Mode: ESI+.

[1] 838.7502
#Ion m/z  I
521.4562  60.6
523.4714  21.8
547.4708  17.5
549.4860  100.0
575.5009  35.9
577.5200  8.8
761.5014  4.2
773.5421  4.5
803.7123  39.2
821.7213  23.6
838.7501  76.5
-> Likely formula C51H96O7 ([M+NH4]+, ion C51H100NO7+). Class: Glycerolipids. (p = 0.93). tR 9.0 min.
Peak formulas, by exact mass: m/z 521.4562 C33H61O4+; m/z 523.4714 C33H63O4+; m/z 549.4860 C35H65O4+; m/z 577.5200 C37H69O4+; m/z 803.7123 C51H95O6+; m/z 821.7213 C51H97O7+; m/z 838.7501 C51H100NO7+ (precursor)

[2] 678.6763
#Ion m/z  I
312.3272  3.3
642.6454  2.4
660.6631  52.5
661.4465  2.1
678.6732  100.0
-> Tentatively the lipid Cer 44:1;O2 (C44H87NO3, [M+H]+). (p = 0.59). tR 9.1 min.
Peak formulas, by exact mass: m/z 312.3272 C20H42NO+; m/z 660.6631 C44H86NO2+; m/z 678.6732 C44H88NO3+ (precursor)

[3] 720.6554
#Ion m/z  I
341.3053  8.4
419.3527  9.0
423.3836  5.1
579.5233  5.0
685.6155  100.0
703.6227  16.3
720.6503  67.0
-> Ion formula probably C45H86NO5+. tR 9.1 min.
Peak formulas, by exact mass: m/z 341.3053 C21H41O3+; m/z 419.3527 C27H47O3+; m/z 423.3836 C27H51O3+; m/z 685.6155 C45H81O4+; m/z 703.6227 C45H83O5+; m/z 720.6503 C45H86NO5+ (precursor)

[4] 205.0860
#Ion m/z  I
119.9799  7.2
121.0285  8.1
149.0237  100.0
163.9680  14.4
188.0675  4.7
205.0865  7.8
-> [M+H-H2O]+ of C12H14O4; probably Monobutyl phthalate, CCCCOC(=O)c1ccccc1C(=O)O or a near isomer. Class: Benzene and substituted derivatives. (p = 0.83). tR 9.1 min.
Possible structures for C12H14O4 [M+H-H2O]+ (probability): 0.40 Monobutyl phthalate, CCCCOC(=O)c1ccccc1C(=O)O; 0.60 not listed
Peak formulas, by exact mass: m/z 121.0285 C7H5O2+; m/z 149.0237 C8H5O3+; m/z 205.0865 C12H13O3+ (precursor)

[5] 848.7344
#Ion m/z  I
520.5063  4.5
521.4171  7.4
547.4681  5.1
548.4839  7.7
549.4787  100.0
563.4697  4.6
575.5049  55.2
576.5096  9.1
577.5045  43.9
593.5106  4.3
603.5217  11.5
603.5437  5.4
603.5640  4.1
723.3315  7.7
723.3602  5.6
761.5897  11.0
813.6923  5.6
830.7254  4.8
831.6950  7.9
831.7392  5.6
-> Ion formula probably C52H98NO7+. (p = 0.54). tR 9.1 min.
Peak formulas, by exact mass: m/z 520.5063 C34H66NO2+; m/z 521.4171 C32H57O5+; m/z 547.4681 C35H63O4+; m/z 549.4787 C34H63NO4+•; m/z 563.4697 C35H63O5+; m/z 575.5049 C37H67O4+; m/z 577.5045 C33H69O7+; m/z 593.5106 C37H69O5+; m/z 603.5217 C35H71O7+; m/z 813.6923 C52H93O6+; m/z 830.7254 C52H96NO6+

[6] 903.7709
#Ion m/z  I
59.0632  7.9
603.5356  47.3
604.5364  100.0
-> Ion formula probably C55H103N2O7+. This ion alone may not settle the call. (p = 0.69). tR 9.2 min.
Peak formulas, by exact mass: m/z 603.5356 C39H71O4+

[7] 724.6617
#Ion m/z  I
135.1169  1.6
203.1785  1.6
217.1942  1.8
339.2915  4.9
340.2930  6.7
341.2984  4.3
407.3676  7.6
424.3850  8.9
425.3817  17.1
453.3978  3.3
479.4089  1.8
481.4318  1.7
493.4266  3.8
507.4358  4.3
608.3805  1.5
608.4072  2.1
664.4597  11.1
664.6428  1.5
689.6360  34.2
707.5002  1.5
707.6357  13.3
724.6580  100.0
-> Ion formula probably C48H86NO3+. This ion alone may not settle the call. tR 9.2 min.

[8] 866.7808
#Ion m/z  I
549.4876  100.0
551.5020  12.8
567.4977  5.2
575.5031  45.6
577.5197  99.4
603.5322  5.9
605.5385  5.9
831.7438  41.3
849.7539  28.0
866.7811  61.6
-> Likely formula C53H100O7 ([M+NH4]+, ion C53H104NO7+). Class: Glycerolipids. (p = 0.98). tR 9.4 min.
Peak formulas, by exact mass: m/z 549.4876 C35H65O4+; m/z 551.5020 C35H67O4+; m/z 567.4977 C35H67O5+; m/z 577.5197 C37H69O4+; m/z 831.7438 C53H99O6+; m/z 849.7539 C53H101O7+; m/z 866.7811 C53H104NO7+ (precursor)

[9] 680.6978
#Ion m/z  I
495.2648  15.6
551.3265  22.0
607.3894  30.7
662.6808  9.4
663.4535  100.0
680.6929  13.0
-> Ion formula probably C44H90NO3+. A better scan would help confirm this. Some main peaks are unassigned, so the spectrum may be mixed. tR 9.4 min.

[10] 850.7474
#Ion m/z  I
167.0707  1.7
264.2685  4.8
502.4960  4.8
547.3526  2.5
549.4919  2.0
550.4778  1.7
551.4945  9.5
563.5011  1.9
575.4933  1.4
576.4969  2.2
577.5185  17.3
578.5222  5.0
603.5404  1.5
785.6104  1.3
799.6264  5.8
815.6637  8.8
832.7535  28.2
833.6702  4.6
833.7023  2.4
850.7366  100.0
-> Ion formula probably C52H100NO7+. A better scan would help confirm this. tR 9.5 min.

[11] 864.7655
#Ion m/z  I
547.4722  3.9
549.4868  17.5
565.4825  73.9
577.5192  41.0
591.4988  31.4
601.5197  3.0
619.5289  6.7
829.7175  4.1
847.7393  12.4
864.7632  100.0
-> Ion formula probably C53H102NO7+. tR 9.5 min.
Peak formulas, by exact mass: m/z 547.4722 C35H63O4+; m/z 549.4868 C35H65O4+; m/z 565.4825 C35H65O5+; m/z 577.5192 C37H69O4+; m/z 591.4988 C37H67O5+; m/z 619.5289 C39H71O5+; m/z 847.7393 C53H99O7+; m/z 864.7632 C53H102NO7+ (precursor)

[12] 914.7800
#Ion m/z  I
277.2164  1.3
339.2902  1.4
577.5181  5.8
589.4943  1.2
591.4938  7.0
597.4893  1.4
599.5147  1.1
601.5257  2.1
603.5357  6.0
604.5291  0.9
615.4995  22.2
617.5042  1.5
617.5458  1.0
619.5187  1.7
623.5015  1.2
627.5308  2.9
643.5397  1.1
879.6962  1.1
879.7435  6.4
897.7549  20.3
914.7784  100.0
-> Ion formula probably C57H104NO7+. tR 9.5 min.
Peak formulas, by exact mass: m/z 277.2164 C18H29O2+; m/z 339.2902 C21H39O3+; m/z 577.5181 C37H69O4+; m/z 591.4938 C37H67O5+; m/z 597.4893 C39H65O4+; m/z 603.5357 C39H71O4+; m/z 604.5291 C38H70NO4+; m/z 615.4995 C39H67O5+; m/z 617.5458 C40H73O4+; m/z 627.5308 C41H71O4+; m/z 879.7435 C57H99O6+; m/z 897.7549 C57H101O7+; m/z 914.7784 C57H104NO7+ (precursor)

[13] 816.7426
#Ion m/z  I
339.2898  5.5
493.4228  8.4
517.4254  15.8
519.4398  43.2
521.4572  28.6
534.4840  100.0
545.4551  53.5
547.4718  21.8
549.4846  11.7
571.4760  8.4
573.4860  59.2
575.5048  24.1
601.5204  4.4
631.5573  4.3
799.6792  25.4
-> Ion formula probably C52H98NO5+. (p = 0.56). tR 9.6 min.
Peak formulas, by exact mass: m/z 339.2898 C21H39O3+; m/z 493.4228 C31H57O4+; m/z 517.4254 C33H57O4+; m/z 519.4398 C33H59O4+; m/z 521.4572 C33H61O4+; m/z 534.4840 C34H64NO3+; m/z 545.4551 C35H61O4+; m/z 547.4718 C35H63O4+; m/z 549.4846 C35H65O4+; m/z 573.4860 C37H65O4+; m/z 575.5048 C37H67O4+; m/z 601.5204 C39H69O4+

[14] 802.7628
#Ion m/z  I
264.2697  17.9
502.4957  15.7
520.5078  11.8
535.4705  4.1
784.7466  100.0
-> Ion formula probably C52H100NO4+. A better scan would help confirm this. tR 9.7 min.

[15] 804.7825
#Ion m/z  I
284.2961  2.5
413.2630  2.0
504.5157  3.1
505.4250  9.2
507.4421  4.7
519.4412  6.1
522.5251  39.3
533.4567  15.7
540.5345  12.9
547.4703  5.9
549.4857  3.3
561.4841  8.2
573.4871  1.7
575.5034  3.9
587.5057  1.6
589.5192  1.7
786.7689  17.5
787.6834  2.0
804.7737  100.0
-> Ion formula probably C52H102NO4+. (p = 0.53). tR 9.7 min.
Possible structures for C52H101NO4 [M+H]+ (probability): 0.14 CCCCCCCCC=CCCCCCCCC(=O)OCC(NC(=O)CCCCCCCCCCCCCCC)C(O)CCCCCCCCCCCCCCC (in silico); 0.86 not listed
Peak formulas, by exact mass: m/z 284.2961 C18H38NO+; m/z 504.5157 C34H66NO+; m/z 507.4421 C32H59O4+; m/z 522.5251 C34H68NO2+; m/z 540.5345 C34H70NO3+; m/z 549.4857 C35H65O4+; m/z 786.7689 C52H100NO3+; m/z 804.7737 C52H102NO4+ (precursor)

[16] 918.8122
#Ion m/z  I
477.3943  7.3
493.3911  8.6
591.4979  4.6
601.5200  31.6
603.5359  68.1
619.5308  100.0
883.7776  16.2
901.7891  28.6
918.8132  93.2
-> Ion formula probably C57H108NO7+. tR 9.8 min.
Peak formulas, by exact mass: m/z 477.3943 C30H53O4+; m/z 591.4979 C37H67O5+; m/z 601.5200 C39H69O4+; m/z 603.5359 C39H71O4+; m/z 619.5308 C39H71O5+; m/z 883.7776 C57H103O6+; m/z 901.7891 C57H105O7+; m/z 918.8132 C57H108NO7+ (precursor)

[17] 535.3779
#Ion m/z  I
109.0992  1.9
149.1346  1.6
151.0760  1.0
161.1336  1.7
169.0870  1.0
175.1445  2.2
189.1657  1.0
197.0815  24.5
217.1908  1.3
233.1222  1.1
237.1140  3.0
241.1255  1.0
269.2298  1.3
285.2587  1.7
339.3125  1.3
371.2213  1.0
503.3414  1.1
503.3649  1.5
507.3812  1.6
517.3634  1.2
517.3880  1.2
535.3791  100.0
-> Formula candidates: C27H55N2O6S+, score 0.65. If right, neutral C27H54N2O6S, [M+H]+. If C27H55N2O6S+: fragments: 517.3634 C27H53N2O5S+, 507.3812 C26H55N2O5S+, 371.2213 C15H35N2O6S+, 285.2587 C21H33+, 269.2298 C17H33S+, 241.1255 C13H21O2S+, 237.1140 C10H21O4S+, 233.1222 C11H21O3S+, 217.1908 C11H25N2O2+, 197.0815 C10H13O4+, 189.1657 C11H25S+, 175.1445 C8H19N2O2+, 169.0870 C9H13O3+, 161.1336 C12H17+, 151.0760 C9H11O2+. tR 10.0 min.

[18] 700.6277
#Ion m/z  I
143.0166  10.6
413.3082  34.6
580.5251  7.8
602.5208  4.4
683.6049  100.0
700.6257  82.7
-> Tentatively octadecyl 3-(3-octadecoxy-3-oxopropyl)sulfanylpropanoate, CCCCCCCCCCCCCCCCCCOC(=O)CCSCCC(=O)OCCCCCCCCCCCCCCCCCC or a related isomer (C42H82O4S, [M+NH4]+). (p = 0.52). tR 10.0 min.
Possible structures for C42H82O4S [M+NH4]+ (probability): 0.52 octadecyl 3-(3-octadecoxy-3-oxopropyl)sulfanylpropanoate, CCCCCCCCCCCCCCCCCCOC(=O)CCSCCC(=O)OCCCCCCCCCCCCCCCCCC; 0.11 CC(C)CCCCCCCCCCCCCCCOC(=O)CCSCCC(=O)OCCCCCCCCCCCCCCCC(C)C; 0.37 not listed
Peak formulas, by exact mass: m/z 143.0166 C6H7O2S+; m/z 602.5208 C35H72NO4S+; m/z 683.6049 C42H83O4S+; m/z 700.6257 C42H86NO4S+ (precursor)

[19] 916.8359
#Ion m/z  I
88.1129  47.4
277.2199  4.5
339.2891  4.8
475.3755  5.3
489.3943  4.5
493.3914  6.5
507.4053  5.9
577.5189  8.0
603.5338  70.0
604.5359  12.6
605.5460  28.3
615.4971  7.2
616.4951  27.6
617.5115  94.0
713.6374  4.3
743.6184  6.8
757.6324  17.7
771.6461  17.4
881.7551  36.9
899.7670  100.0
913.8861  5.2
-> Composition C58H110NO6+; not identified further. Class: Glycerolipids. (p = 0.98). tR 10.2 min.
Peak formulas, by exact mass: m/z 339.2891 C21H39O3+; m/z 475.3755 C30H51O4+; m/z 489.3943 C31H53O4+; m/z 507.4053 C31H55O5+; m/z 577.5189 C37H69O4+; m/z 603.5338 C39H71O4+; m/z 605.5460 C39H73O4+; m/z 617.5115 C39H69O5+

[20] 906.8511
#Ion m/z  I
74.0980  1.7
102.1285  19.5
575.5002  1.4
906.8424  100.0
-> Ion formula probably C57H112NO6+. (p = 0.73). tR 10.3 min.

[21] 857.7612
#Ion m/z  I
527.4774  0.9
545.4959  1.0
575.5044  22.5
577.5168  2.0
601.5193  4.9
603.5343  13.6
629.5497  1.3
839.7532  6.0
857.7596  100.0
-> Ion formula probably C55H101O6+. tR 10.4 min.
Peak formulas, by exact mass: m/z 545.4959 C36H65O3+; m/z 575.5044 C37H67O4+; m/z 577.5168 C37H69O4+; m/z 601.5193 C39H69O4+; m/z 603.5343 C39H71O4+; m/z 629.5497 C41H73O4+; m/z 839.7532 C55H99O5+; m/z 857.7596 C55H101O6+ (precursor)

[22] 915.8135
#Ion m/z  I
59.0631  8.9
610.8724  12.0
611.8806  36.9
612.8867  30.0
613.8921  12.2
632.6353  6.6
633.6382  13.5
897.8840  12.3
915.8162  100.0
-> Composition C57H107N2O6+; not identified further. This ion alone may not settle the call. tR 10.4 min.

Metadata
Source: Homo sapiens
This injection: treatment: BSA-oleate; genotype: PNPLA3 I148M variant overexpression; strain: HuH-7_Lok; material: HuH-7_Lok liver cell line cells; dose: 200 µM oleate for 24 h; medium: delipidated serum DMEM
Project: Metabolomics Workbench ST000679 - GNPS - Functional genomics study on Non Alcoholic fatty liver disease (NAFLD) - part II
Tags: Metabolomics Workbench, ST000679, MS analysis
